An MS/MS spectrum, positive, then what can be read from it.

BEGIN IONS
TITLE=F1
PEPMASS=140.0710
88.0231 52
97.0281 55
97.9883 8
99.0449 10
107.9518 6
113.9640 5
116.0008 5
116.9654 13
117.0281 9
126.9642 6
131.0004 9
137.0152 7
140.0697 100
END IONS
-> Tentative composition C7H10NO2+. Retention time: 0.8 min.

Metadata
Sample origin: Homo sapiens
Mass spectrometer: impact
Time: day 18
Extract: ethanol-water (9:1)
Method: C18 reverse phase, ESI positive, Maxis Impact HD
Material: feces
Clinical group: healthy
Data set: Malawi Legume Study
Keywords: Stool, metabolomics
MassIVE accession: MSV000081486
